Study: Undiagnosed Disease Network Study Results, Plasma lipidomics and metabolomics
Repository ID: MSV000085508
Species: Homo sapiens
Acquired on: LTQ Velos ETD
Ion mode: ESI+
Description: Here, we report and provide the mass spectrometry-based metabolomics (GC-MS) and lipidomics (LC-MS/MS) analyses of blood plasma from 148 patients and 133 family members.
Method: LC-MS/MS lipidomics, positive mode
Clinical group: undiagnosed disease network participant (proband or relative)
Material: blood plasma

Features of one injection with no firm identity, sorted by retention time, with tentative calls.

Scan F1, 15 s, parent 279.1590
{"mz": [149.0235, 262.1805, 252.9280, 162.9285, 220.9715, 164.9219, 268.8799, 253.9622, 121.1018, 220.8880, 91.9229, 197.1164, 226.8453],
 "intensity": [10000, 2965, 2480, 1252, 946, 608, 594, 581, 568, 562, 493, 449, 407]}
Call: Likely formula C16H22O4 ([M+H]+, ion C16H23O4+). Likely class: Benzene and substituted derivatives. A better scan would help confirm this.
Annotated peaks: 121.1018 C9H13+ (C7H10O4 lost) | 149.0235 C8H5O3+ (C8H18O lost) | 197.1164 C11H17O3+ (C5H6O lost)
Chance of each structure for C16H22O4 [M+H]+: 0.29 Dibutyl phthalate, CCCCOC(=O)c1ccccc1C(=O)OCCCC | 0.09 Diisobutyl phthalate, CC(C)COC(=O)c1ccccc1C(=O)OCC(C)C | 0.06 MEHP, CCCCC(CC)COC(=O)c1ccccc1C(=O)O | 0.04 Octyl hydrogen phthalate, CCCCCCCCOC(=O)c1ccccc1C(=O)O | 0.52 none of these

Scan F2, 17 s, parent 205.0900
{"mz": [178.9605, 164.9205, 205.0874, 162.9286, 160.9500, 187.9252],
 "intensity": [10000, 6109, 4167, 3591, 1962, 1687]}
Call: Likely inorganic or metal-containing ion.

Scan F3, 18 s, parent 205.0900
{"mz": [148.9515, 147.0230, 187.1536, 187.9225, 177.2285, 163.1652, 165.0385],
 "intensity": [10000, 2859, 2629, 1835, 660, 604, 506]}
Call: Likely inorganic or metal-containing ion. A better scan would help confirm this.

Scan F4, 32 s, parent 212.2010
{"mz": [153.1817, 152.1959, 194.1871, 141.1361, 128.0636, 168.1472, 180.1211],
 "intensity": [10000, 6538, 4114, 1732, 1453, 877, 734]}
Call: Best ion formula, uncertain: C13H26NO+. A better scan would help confirm this. Much of the strong signal is not assigned to this ion.

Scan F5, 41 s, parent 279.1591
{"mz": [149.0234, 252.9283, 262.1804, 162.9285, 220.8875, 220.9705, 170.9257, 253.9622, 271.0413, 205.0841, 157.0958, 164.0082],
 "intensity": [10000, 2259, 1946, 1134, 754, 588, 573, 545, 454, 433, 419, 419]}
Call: Likely formula C16H22O4 ([M+H]+, ion C16H23O4+). Likely class: Benzene and substituted derivatives. A better scan would help confirm this.
Annotated peaks: 149.0234 C8H5O3+ (C8H18O lost)
Chance of each structure for C16H22O4 [M+H]+: 0.29 Dibutyl phthalate, CCCCOC(=O)c1ccccc1C(=O)OCCCC | 0.09 Diisobutyl phthalate, CC(C)COC(=O)c1ccccc1C(=O)OCC(C)C | 0.06 MEHP, CCCCC(CC)COC(=O)c1ccccc1C(=O)O | 0.04 Octyl hydrogen phthalate, CCCCCCCCOC(=O)c1ccccc1C(=O)O | 0.52 none of these

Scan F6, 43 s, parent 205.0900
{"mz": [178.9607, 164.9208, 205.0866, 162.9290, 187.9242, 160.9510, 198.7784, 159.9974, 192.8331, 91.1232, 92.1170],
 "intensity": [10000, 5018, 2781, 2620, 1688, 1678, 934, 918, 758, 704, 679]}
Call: Likely inorganic or metal-containing ion.

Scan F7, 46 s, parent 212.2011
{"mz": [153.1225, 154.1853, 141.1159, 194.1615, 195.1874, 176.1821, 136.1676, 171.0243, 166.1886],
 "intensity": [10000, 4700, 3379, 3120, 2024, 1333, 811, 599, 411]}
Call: Best ion formula, uncertain: C13H26NO+. A better scan would help confirm this. Much of the strong signal is not assigned to this ion.

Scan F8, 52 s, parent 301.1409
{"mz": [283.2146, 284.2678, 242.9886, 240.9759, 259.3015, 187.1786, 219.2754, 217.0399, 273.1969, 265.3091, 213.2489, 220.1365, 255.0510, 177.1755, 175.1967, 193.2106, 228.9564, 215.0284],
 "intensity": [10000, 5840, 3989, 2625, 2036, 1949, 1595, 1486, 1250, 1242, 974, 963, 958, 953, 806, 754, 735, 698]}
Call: Best ion formula, uncertain: C16H22NaO4+. Another ion of the same compound would help confirm this. Much of the strong signal is not assigned to this ion.

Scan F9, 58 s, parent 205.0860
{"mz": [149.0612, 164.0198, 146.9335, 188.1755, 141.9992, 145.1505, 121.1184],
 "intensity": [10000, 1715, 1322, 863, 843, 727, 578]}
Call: Best ion formula, uncertain: C12H13O3+. A better scan would help confirm this. Much of the strong signal is not assigned to this ion.

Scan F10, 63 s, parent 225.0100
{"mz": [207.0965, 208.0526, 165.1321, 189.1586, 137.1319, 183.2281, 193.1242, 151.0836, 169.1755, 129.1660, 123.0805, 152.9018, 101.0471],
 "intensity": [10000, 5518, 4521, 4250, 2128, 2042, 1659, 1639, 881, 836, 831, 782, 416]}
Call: Formula: undetermined. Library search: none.

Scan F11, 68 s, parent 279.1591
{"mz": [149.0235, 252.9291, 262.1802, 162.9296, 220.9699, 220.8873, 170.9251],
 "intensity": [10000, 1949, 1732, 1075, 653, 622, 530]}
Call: Likely formula C16H22O4 ([M+H]+, ion C16H23O4+). Likely class: Benzene and substituted derivatives. A better scan would help confirm this.
Annotated peaks: 149.0235 C8H5O3+ (C8H18O lost)
Chance of each structure for C16H22O4 [M+H]+: 0.29 Dibutyl phthalate, CCCCOC(=O)c1ccccc1C(=O)OCCCC | 0.09 Diisobutyl phthalate, CC(C)COC(=O)c1ccccc1C(=O)OCC(C)C | 0.06 MEHP, CCCCC(CC)COC(=O)c1ccccc1C(=O)O | 0.04 Octyl hydrogen phthalate, CCCCCCCCOC(=O)c1ccccc1C(=O)O | 0.52 none of these

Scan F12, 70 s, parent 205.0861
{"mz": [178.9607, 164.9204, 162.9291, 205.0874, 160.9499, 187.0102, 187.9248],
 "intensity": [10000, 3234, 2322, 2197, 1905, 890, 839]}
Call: Likely inorganic or metal-containing ion.

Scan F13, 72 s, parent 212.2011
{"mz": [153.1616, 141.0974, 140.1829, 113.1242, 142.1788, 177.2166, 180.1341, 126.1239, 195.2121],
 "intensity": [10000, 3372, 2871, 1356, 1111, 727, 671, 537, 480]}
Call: Best ion formula, uncertain: C13H26NO+. A better scan would help confirm this. Much of the strong signal is not assigned to this ion.

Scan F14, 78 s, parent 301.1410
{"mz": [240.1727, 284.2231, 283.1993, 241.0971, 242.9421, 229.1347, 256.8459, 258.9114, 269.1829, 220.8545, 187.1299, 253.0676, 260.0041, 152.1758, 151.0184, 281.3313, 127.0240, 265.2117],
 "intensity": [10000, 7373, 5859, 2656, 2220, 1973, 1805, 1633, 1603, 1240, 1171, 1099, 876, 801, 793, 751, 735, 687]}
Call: The ion is C16H22NaO4+. Another ion of the same compound would help confirm this. Much of the strong signal is not assigned to this ion.

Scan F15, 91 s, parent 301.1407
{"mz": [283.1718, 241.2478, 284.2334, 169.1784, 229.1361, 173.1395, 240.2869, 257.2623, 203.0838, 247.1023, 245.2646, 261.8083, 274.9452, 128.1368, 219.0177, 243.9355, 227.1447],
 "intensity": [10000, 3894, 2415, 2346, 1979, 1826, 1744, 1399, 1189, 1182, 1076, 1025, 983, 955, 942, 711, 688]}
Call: The ion is C16H22NaO4+. Another ion of the same compound would help confirm this. Much of the strong signal is not assigned to this ion.

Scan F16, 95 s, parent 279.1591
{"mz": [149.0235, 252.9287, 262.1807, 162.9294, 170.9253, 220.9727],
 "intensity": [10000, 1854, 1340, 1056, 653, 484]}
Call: Likely formula C16H22O4 ([M+H]+, ion C16H23O4+). Likely class: Benzene and substituted derivatives. A better scan would help confirm this.
Annotated peaks: 149.0235 C8H5O3+ (C8H18O lost)
Chance of each structure for C16H22O4 [M+H]+: 0.30 Dibutyl phthalate, CCCCOC(=O)c1ccccc1C(=O)OCCCC | 0.07 Diisobutyl phthalate, CC(C)COC(=O)c1ccccc1C(=O)OCC(C)C | 0.04 MEHP, CCCCC(CC)COC(=O)c1ccccc1C(=O)O | 0.04 Octyl hydrogen phthalate, CCCCCCCCOC(=O)c1ccccc1C(=O)O | 0.55 none of these

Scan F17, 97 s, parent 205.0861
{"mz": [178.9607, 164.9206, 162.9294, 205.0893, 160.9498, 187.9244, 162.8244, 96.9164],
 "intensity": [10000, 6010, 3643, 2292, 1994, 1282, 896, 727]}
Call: Likely inorganic or metal-containing ion.

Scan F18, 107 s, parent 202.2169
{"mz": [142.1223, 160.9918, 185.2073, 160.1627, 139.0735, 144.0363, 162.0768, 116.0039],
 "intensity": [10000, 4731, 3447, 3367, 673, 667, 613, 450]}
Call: The ion is C12H28NO+. A better scan would help confirm this. Much of the strong signal is not assigned to this ion.

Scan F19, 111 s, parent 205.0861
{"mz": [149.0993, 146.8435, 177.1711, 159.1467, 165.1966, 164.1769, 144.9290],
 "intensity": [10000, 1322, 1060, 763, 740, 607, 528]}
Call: Best ion formula, uncertain: C12H13O3+. A better scan would help confirm this. Much of the strong signal is not assigned to this ion.

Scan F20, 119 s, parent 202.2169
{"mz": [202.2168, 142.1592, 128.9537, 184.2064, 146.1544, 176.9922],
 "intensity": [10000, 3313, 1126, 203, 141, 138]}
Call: Likely formula C12H27NO ([M+H]+, ion C12H28NO+).
Annotated peaks: 142.1592 C9H20N+ (C3H8O lost) | 146.1544 C8H20NO+ (C4H8 lost) | 184.2064 C12H26N+ (H2O lost) | 202.2168 C12H28NO+ (precursor)

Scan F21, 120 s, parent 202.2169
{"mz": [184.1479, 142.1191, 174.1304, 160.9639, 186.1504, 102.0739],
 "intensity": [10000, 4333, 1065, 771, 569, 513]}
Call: The ion is C12H28NO+. A better scan would help confirm this. Much of the strong signal is not assigned to this ion.

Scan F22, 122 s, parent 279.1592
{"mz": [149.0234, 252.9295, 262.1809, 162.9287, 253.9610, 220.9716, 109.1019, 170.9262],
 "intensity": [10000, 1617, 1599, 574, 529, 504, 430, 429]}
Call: Likely formula C16H22O4 ([M+H]+, ion C16H23O4+). Likely class: Benzene and substituted derivatives. A better scan would help confirm this.
Annotated peaks: 109.1019 C8H13+ (C8H10O4 lost) | 149.0234 C8H5O3+ (C8H18O lost)
Chance of each structure for C16H22O4 [M+H]+: 0.30 Dibutyl phthalate, CCCCOC(=O)c1ccccc1C(=O)OCCCC | 0.07 Diisobutyl phthalate, CC(C)COC(=O)c1ccccc1C(=O)OCC(C)C | 0.04 MEHP, CCCCC(CC)COC(=O)c1ccccc1C(=O)O | 0.04 Octyl hydrogen phthalate, CCCCCCCCOC(=O)c1ccccc1C(=O)O | 0.55 none of these

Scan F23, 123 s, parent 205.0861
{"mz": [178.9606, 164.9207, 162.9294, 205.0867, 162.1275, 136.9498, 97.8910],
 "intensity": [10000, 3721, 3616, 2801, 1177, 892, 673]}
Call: Likely inorganic or metal-containing ion.

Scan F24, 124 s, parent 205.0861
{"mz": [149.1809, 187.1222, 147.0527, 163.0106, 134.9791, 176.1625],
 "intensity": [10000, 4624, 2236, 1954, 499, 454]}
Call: Best ion formula, uncertain: C12H13O3+. A better scan would help confirm this. Much of the strong signal is not assigned to this ion.

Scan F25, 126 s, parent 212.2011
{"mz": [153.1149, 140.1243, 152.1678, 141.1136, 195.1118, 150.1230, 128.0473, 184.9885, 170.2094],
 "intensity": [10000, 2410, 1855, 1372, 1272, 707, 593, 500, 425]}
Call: Best ion formula, uncertain: C13H26NO+.
